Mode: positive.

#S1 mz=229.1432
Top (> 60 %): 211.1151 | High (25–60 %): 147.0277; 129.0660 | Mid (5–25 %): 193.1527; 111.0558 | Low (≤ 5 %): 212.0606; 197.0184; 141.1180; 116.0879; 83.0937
Tentative composition C12H21O4+. A better scan would help confirm this. Some main peaks are unassigned, so the spectrum may be mixed. Eluted at 8.8 min.

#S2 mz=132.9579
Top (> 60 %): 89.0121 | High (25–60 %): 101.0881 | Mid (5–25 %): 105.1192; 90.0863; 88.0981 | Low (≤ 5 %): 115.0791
Reads as inorganic or metal-containing ion. A better scan would help confirm this. Eluted at 9.0 min.

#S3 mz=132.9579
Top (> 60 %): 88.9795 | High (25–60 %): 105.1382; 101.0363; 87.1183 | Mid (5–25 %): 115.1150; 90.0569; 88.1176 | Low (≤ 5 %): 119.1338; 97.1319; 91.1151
Reads as inorganic or metal-containing ion. A better scan would help confirm this. Eluted at 9.1 min.

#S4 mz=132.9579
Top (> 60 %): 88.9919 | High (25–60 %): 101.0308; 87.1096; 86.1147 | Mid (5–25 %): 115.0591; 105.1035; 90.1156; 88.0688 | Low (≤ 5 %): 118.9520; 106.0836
Reads as inorganic or metal-containing ion. A better scan would help confirm this. Eluted at 9.0 min.

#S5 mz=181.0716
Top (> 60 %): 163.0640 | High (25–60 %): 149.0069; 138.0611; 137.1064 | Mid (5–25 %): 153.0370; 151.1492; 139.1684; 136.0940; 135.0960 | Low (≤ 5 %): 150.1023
Tentative composition C7H9N4O2+. A better scan would help confirm this. Some main peaks are unassigned, so the spectrum may be mixed. Eluted at 8.8 min.

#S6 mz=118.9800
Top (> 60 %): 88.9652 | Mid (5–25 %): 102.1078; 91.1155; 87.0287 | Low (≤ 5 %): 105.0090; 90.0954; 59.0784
Reads as inorganic or metal-containing ion. A better scan would help confirm this. Eluted at 9.0 min.

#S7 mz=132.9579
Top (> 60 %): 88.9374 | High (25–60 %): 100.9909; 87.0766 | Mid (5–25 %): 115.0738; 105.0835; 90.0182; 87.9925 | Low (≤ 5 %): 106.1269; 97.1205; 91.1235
Reads as inorganic or metal-containing ion. A better scan would help confirm this. Eluted at 9.0 min.

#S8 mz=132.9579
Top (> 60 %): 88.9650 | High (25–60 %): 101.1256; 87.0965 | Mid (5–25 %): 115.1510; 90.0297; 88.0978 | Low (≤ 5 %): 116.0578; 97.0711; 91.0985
Reads as inorganic or metal-containing ion. A better scan would help confirm this. Eluted at 9.0 min.

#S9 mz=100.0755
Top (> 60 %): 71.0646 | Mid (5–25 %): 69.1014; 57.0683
Tentative composition C5H10NO+. Some main peaks are unassigned, so the spectrum may be mixed. Eluted at 8.8 min.

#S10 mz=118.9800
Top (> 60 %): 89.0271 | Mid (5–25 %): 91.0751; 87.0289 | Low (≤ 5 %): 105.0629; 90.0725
Reads as inorganic or metal-containing ion. A better scan would help confirm this. Eluted at 8.8 min.

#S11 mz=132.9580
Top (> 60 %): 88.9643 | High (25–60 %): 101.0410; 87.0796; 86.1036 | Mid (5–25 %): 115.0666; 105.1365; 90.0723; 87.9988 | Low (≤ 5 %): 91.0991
Reads as inorganic or metal-containing ion. A better scan would help confirm this. Eluted at 9.0 min.

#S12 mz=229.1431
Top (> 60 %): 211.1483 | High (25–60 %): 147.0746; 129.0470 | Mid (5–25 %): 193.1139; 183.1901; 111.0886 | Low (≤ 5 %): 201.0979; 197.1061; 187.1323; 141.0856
Tentative composition C12H21O4+. A better scan would help confirm this. Some main peaks are unassigned, so the spectrum may be mixed. Eluted at 9.0 min.

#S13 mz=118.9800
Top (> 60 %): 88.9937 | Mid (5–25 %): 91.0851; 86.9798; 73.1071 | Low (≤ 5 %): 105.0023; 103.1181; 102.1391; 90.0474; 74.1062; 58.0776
Reads as inorganic or metal-containing ion. A better scan would help confirm this. Eluted at 9.0 min.

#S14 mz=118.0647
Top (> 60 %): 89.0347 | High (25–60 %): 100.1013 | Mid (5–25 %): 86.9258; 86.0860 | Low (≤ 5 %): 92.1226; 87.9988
Tentative composition C8H8N+. A better scan would help confirm this. Some main peaks are unassigned, so the spectrum may be mixed. Eluted at 8.9 min.

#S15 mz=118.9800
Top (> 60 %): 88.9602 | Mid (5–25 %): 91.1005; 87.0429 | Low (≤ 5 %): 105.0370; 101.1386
Reads as inorganic or metal-containing ion. A better scan would help confirm this. Eluted at 9.1 min.

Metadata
Source: Homo sapiens
Acquired on: LTQ Orbitrap Velos (Thermo Scientific)
Preparation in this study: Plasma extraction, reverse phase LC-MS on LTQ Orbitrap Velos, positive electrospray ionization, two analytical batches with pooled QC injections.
Material: maternal plasma
Dataset: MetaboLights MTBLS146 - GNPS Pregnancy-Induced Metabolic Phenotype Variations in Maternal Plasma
